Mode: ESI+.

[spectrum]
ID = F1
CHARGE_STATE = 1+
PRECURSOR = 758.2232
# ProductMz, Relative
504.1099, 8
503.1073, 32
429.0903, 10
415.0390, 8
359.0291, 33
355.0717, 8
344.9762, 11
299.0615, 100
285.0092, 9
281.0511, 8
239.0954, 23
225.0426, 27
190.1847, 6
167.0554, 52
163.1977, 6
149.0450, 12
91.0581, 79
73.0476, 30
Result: Reads as siloxane background ion. tR 22 s.

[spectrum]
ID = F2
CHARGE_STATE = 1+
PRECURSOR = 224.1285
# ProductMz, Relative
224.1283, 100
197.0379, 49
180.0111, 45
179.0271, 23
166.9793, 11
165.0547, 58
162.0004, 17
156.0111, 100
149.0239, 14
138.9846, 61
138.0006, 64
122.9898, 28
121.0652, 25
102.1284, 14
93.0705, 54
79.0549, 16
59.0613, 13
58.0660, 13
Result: Neutral losses: C3H9N to 165.0547. Tentative composition C12H18NO3+. Much of the strong signal is not assigned to this ion. tR 8 s.

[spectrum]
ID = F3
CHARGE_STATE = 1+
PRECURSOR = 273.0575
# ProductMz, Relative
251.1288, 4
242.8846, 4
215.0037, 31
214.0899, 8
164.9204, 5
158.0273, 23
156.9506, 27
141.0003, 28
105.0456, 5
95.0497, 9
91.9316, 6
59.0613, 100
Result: Fragments with one fitting formula: 59.0613 C2H7N2+. Tentative formulas, best first: C10H14ClN4OS+ 0.27; C7H17N2O5S2+ 0.08. tR 33 s.

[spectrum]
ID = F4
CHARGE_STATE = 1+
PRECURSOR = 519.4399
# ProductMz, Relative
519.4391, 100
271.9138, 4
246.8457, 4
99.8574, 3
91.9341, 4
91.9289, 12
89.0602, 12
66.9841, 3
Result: Tentative composition C31H60NaO4+. This ion alone may not settle the call. tR 20 s.

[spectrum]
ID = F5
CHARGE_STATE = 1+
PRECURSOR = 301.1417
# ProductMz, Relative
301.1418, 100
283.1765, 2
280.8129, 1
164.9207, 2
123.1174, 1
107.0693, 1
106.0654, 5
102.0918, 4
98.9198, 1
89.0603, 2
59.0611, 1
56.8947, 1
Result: Fragments with one fitting formula: 123.1174 C9H15+, 106.0654 C7H8N+, 89.0603 C4H9O2+, 59.0611 C2H7N2+. Commonly read as 89.0603 (polyethylene glycol unit), though other structures fit. tR 27 s.

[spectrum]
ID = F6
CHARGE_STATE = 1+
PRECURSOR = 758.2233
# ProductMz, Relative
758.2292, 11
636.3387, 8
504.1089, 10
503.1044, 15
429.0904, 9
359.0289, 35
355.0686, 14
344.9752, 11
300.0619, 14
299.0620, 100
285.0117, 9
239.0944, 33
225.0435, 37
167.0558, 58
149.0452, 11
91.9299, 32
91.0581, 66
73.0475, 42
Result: Reads as siloxane background ion. tR 49 s.

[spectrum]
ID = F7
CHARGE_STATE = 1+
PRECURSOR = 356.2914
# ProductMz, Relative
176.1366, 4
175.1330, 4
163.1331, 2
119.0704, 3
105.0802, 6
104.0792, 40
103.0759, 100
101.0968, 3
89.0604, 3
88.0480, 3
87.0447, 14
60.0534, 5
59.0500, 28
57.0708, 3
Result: Fragments with one fitting formula: 87.0447 C4H7O2+, 59.0500 C3H7O+. tR 8 s.

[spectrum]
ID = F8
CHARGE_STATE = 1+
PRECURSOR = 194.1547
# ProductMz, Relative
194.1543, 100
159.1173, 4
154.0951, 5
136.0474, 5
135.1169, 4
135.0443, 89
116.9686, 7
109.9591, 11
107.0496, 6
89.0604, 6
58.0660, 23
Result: Tentative composition C12H20NO+. This spectrum alone may not be enough to confirm it. tR 8 s.

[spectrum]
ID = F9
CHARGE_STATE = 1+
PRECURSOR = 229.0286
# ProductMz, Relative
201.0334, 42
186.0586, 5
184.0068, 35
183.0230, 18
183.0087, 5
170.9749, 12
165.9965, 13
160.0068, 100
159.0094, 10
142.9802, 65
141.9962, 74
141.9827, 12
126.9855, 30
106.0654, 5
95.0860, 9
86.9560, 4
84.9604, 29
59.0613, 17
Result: Reads as metal adduct ion. tR 27 s.

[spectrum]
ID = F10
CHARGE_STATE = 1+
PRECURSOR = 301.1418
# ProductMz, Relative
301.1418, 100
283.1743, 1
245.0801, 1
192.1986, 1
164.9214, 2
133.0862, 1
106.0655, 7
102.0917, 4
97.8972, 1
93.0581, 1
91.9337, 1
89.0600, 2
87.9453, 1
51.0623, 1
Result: Neutral losses: C4H8 to 245.0801. Fragments with one fitting formula: 106.0655 C7H8N+, 89.0600 C4H9O2+. Commonly read as 89.0600 (polyethylene glycol unit), though other structures fit. tR 52 s.

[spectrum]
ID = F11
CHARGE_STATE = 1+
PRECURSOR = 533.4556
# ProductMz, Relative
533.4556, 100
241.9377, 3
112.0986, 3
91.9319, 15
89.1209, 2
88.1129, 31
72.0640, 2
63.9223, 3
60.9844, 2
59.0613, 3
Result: Ion formula C32H62NaO4+; adduct and structure open. This ion alone may not settle the call. tR 3 s.

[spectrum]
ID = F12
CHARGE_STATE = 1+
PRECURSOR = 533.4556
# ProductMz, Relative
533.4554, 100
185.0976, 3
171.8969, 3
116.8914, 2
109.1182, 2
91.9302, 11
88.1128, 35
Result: Ion formula C32H62NaO4+; adduct and structure open. This ion alone may not settle the call. tR 30 s.

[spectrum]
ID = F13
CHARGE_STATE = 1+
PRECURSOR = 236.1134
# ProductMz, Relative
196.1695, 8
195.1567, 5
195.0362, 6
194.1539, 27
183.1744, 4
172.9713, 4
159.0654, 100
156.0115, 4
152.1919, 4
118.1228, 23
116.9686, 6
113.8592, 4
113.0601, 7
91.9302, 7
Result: Ion formula C9H18NO6+; adduct and structure open. This scan alone may not settle the call. tR 49 s.

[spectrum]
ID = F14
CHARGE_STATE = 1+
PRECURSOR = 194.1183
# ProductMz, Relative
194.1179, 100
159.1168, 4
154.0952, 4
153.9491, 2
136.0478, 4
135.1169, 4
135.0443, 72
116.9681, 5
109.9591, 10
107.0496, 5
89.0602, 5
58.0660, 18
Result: Likely formula C11H15NO2 ([M+H]+, ion C11H16NO2+). tR 7 s.
Ranked candidates for C11H15NO2 [M+H]+: Butyl 4-aminobenzoate, CCCCOC(=O)c1ccc(N)cc1: 20%; pentyl pyridine-4-carboxylate, CCCCCOC(=O)c1ccncc1: 4%; not listed: 76%

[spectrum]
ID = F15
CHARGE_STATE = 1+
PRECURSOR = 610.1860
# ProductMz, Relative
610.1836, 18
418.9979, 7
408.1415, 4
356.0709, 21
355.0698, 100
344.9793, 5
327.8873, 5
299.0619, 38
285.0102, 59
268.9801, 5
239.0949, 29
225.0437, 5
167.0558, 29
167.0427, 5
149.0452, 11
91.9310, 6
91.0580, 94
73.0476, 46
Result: Reads as siloxane background ion. tR 13 s.

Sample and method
Species: Homo sapiens
Instrument: Q-Exactive
Preparation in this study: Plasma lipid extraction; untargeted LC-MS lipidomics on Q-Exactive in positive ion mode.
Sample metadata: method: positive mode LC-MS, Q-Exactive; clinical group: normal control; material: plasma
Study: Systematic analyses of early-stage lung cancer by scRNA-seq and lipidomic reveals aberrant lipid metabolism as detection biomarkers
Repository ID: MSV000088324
